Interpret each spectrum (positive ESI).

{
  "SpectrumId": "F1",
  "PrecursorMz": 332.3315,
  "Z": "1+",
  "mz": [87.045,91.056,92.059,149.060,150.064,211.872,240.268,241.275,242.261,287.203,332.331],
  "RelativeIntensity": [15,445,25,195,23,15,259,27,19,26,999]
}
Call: Ion formula C23H42N+; adduct and structure open. This scan alone may not settle the call. It comes off at 7.3 min.

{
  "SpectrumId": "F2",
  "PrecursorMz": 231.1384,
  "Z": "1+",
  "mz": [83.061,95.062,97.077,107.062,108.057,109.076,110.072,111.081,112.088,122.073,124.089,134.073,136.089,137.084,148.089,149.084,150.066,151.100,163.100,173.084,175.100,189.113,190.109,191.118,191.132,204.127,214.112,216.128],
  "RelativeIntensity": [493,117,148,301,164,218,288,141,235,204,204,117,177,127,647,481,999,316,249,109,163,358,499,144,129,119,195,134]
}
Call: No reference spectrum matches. Formula: undetermined. Losses from the precursor: NH3 to 214.112, HCN to 204.127. Fragments with one fitting formula: 111.081 C7H11O+, 109.076 C6H9N2+, 83.061 C4H7N2+. It comes off at 7.3 min.

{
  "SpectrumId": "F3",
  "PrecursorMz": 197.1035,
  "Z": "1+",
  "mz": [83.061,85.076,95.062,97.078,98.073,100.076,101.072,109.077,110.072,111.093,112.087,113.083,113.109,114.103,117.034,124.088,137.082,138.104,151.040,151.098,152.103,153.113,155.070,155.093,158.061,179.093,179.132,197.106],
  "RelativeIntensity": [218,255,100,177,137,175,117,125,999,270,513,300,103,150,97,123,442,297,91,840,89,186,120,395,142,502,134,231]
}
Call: Likely formula C8H12N4O2 ([M+H]+, ion C8H13N4O2+). It comes off at 7.3 min.
Ranked candidates for C8H12N4O2 [M+H]+: 2-acetamido-3-(1H-imidazol-5-yl)propanamide, CC(=O)NC(Cc1cnc[nH]1)C(N)=O (9%); N-acetyl-2-amino-3-(1H-imidazol-5-yl)propanamide, CC(=O)NC(=O)C(N)Cc1cnc[nH]1 (6%); CC(=N)NC(Cc1cnc[nH]1)C(=O)O (in silico) (3%); none of these (82%)
Assigned peaks: m/z 83.061 C4H7N2+; m/z 85.076 C4H9N2+; m/z 100.076 C5H10NO+ loss of C3H3N3O; m/z 110.072 C5H8N3+ loss of C3H5NO2; m/z 112.087 C5H10N3+ loss of C3H3NO2; m/z 113.083 C4H9N4+ loss of C4H4O2; m/z 114.103 C5H12N3+ loss of C3HNO2; m/z 137.082 C6H9N4+ loss of C2H4O2; m/z 151.098 C7H11N4+ loss of CH2O2; m/z 153.113 C7H13N4+ loss of CO2; m/z 155.070 C6H9N3O2+•; m/z 155.093 C6H11N4O+ loss of C2H2O; m/z 179.093 C8H11N4O+ loss of H2O

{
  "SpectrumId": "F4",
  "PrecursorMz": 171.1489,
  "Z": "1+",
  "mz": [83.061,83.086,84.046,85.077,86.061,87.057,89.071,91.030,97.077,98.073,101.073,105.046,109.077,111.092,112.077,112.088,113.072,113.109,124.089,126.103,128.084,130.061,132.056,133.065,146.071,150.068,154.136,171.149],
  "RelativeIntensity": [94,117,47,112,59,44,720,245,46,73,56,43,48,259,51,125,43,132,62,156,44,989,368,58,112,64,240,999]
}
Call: Best ion formula, uncertain: C9H19N2O+. This scan alone may not settle the call. It comes off at 7.3 min.

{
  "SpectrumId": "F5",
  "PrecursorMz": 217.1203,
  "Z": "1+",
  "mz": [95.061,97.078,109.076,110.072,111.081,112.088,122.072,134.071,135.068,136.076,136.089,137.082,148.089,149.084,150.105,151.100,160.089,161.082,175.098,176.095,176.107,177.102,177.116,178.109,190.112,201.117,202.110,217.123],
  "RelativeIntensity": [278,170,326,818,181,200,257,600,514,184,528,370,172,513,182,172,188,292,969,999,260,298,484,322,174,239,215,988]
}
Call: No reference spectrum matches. Formula: undetermined. Fragments with one fitting formula: 134.071 C7H8N3+, 111.081 C7H11O+, 109.076 C6H9N2+, 95.061 C5H7N2+. It comes off at 7.3 min.

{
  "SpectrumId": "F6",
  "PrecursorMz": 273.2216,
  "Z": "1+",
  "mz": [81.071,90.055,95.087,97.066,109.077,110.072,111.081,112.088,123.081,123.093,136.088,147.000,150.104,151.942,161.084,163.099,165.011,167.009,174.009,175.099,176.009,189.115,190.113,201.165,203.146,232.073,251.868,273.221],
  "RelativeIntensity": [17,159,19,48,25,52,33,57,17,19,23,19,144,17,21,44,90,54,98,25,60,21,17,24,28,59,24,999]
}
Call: Best ion formula, uncertain: C19H29O+. This scan alone may not settle the call. It comes off at 7.3 min.

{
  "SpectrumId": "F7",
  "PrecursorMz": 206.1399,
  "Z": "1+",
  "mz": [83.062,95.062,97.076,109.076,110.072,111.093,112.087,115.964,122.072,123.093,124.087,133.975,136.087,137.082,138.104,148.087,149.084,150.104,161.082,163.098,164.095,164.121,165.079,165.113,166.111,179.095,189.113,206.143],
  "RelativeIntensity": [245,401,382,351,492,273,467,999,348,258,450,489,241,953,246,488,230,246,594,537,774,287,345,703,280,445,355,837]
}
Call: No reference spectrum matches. Formula: undetermined. Losses from the precursor: NH3 to 189.113, C2H7N to 161.082. Fragments with one fitting formula: 148.087 C8H10N3+, 136.087 C7H10N3+, 109.076 C6H9N2+, 97.076 C5H9N2+. It comes off at 7.3 min.

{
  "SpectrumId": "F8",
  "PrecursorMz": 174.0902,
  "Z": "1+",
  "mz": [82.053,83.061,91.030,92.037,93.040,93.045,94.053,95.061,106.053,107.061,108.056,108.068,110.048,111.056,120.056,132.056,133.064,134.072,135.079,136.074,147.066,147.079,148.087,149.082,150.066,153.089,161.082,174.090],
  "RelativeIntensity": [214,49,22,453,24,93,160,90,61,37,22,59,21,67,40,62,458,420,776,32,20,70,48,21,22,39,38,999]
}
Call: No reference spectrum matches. Formula: undetermined. Fragments with one fitting formula: 134.072 C7H8N3+, 132.056 C7H6N3+, 120.056 C6H6N3+. It comes off at 7.3 min.

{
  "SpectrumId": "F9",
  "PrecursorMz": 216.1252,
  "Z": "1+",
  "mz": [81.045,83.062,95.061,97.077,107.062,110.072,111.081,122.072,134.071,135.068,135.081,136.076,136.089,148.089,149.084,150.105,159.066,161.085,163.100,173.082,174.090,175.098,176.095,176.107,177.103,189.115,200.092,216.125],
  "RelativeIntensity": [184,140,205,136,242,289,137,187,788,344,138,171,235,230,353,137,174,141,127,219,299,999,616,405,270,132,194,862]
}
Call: Best ion formula, uncertain: C11H14N5+. This scan alone may not settle the call. It comes off at 7.3 min.

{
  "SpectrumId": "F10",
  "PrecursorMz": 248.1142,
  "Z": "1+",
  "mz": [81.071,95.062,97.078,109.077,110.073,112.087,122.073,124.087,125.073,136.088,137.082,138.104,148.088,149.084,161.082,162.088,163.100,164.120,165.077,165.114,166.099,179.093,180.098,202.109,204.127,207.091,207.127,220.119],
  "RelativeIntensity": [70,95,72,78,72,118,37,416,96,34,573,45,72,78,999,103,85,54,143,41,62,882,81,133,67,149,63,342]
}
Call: Best ion formula, uncertain: C11H14N5O2+. It comes off at 7.3 min.
Assigned peaks: m/z 112.087 C5H10N3+; m/z 124.087 C6H10N3+; m/z 137.082 C6H9N4+; m/z 138.104 C7H12N3+; m/z 161.082 C8H9N4+ loss of C3H5NO2; m/z 165.077 C7H9N4O+ loss of C4H5NO; m/z 165.114 C8H13N4+ loss of C3HNO2; m/z 179.093 C8H11N4O+ loss of C3H3NO; m/z 202.109 C10H12N5+ loss of CH2O2; m/z 220.119 C10H14N5O+ loss of CO

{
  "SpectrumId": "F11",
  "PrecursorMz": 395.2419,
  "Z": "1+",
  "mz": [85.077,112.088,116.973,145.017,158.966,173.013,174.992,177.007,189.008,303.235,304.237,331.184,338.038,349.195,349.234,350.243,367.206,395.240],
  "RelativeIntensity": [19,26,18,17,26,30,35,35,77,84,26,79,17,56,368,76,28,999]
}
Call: Best ion formula, uncertain: C20H36NaO6+. This scan alone may not settle the call. It comes off at 7.4 min.
Assigned peaks: m/z 349.234 C19H34NaO4+ loss of CH2O2; m/z 395.240 C20H36NaO6+ precursor

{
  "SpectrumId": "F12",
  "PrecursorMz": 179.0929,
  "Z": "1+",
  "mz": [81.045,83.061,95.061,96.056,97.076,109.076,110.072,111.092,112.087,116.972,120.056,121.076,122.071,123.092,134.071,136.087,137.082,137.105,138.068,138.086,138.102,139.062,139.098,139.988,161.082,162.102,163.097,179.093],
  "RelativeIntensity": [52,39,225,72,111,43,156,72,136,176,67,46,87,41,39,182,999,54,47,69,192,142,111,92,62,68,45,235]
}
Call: Likely formula C8H10N4O ([M+H]+, ion C8H11N4O+). It comes off at 7.4 min.
Assigned peaks: m/z 81.045 C4H5N2+ loss of C4H6N2O; m/z 95.061 C5H7N2+ loss of C3H4N2O; m/z 96.056 C4H6N3+ loss of C4H5NO; m/z 97.076 C5H9N2+ loss of C3H2N2O; m/z 109.076 C6H9N2+ loss of C2H2N2O; m/z 110.072 C5H8N3+ loss of C3H3NO; m/z 111.092 C6H11N2+ loss of C2N2O; m/z 112.087 C5H10N3+ loss of C3HNO; m/z 120.056 C6H6N3+ loss of C2H5NO; m/z 121.076 C7H9N2+ loss of CH2N2O; m/z 122.071 C6H8N3+ loss of C2H3NO; m/z 123.092 C7H11N2+ loss of CN2O; m/z 136.087 C7H10N3+ loss of HNCO; m/z 137.082 C6H9N4+ loss of C2H2O; m/z 139.062 C5H7N4O+ loss of C3H4; m/z 161.082 C8H9N4+ loss of H2O; m/z 179.093 C8H11N4O+ precursor

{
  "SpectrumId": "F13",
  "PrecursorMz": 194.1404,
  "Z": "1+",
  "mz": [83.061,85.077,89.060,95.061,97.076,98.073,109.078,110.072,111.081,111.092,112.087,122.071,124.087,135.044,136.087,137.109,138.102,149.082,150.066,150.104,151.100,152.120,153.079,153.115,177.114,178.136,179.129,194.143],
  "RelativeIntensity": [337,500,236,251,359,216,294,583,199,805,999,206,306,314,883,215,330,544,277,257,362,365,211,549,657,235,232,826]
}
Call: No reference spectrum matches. Candidate ion formulas, none certain: C9H16N5+ 0.64. The first would be C9H15N5 as [M+H]+. If C9H16N5+: fragments: 149.082 C7H9N4+, 138.102 C7H12N3+, 136.087 C7H10N3+, 124.087 C6H10N3+, 122.071 C6H8N3+, 112.087 C5H10N3+, 111.092 C6H11N2+, 110.072 C5H8N3+, 97.076 C5H9N2+, 95.061 C5H7N2+, 85.077 C4H9N2+, 83.061 C4H7N2+. Losses from the precursor: NH3 to 177.114, C2H7N to 149.082. It comes off at 7.4 min.

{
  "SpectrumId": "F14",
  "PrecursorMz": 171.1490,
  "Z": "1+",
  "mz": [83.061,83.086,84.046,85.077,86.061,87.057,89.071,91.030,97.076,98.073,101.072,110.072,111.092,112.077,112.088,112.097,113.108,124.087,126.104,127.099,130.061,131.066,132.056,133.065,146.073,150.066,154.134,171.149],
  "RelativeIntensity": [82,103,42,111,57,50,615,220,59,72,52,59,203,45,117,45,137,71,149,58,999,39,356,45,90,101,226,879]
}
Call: Best ion formula, uncertain: C9H19N2O+. This scan alone may not settle the call. It comes off at 7.4 min.

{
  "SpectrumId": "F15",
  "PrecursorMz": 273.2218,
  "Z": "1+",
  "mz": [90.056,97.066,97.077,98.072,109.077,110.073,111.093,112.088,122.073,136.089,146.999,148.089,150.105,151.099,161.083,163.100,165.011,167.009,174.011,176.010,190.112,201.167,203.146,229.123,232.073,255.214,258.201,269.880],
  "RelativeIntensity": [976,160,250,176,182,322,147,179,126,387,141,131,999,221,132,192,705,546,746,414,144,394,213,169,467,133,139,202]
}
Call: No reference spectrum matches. Formula: undetermined. It comes off at 7.4 min.

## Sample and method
Listed for the study as a whole: Homo sapiens, environmental samples
Mass spectrometer: Orbitrap (Q-Exactive)
Study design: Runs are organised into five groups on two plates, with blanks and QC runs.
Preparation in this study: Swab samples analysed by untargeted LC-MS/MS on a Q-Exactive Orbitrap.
Material: swab
